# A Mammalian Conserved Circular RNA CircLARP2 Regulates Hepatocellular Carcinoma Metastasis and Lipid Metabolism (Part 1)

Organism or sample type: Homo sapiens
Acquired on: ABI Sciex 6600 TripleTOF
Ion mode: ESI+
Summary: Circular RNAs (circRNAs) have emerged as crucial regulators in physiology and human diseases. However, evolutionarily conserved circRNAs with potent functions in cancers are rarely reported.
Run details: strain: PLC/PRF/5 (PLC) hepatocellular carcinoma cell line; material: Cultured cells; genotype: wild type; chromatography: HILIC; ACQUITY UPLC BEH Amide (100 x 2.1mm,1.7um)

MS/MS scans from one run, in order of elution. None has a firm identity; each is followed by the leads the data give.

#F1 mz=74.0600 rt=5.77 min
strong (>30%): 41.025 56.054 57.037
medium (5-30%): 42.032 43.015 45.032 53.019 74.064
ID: Ion formula C3H8NO+; adduct and structure open. This scan alone may not settle the call.

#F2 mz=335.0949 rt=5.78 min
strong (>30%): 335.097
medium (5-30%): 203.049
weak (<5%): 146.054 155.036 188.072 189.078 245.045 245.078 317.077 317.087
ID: Ion formula probably C11H20NaO10+.

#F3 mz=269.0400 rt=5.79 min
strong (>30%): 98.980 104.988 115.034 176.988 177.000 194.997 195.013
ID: Ion formula C6H15NaO8P+; adduct and structure open. Another ion of the same compound would help confirm this.

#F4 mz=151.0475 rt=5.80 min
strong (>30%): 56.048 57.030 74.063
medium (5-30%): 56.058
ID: Ion formula C5H8N2NaO2+; adduct and structure open. Another ion of the same compound would help confirm this. Some main peaks are unassigned, so the spectrum may be mixed.

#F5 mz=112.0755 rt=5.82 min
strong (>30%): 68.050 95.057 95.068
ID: Ion formula C6H10NO+; adduct and structure open. Some main peaks are unassigned, so the spectrum may be mixed.

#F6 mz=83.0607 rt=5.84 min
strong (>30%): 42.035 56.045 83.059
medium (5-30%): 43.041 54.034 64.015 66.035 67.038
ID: Ion formula C4H7N2+; adduct and structure open. Possibly formed in the source.

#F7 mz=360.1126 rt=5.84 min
strong (>30%): 219.078
medium (5-30%): 62.980 70.069 71.074 86.096 [C5H12N+] 120.001 120.007 145.095 157.097 164.028 172.117 174.091 [C11H12NO+ loss of C3H7N4NaO2S] 182.104 [C7H12N5O+ loss of C7H7NaO2S] 289.195
ID: Ion formula probably C14H19N5NaO3S+. Another ion of the same compound would help confirm this.

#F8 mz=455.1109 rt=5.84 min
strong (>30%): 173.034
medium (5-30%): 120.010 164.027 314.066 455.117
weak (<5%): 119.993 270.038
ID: Candidate ion formulas, none certain: C19H23N2O9S+, score 0.19.
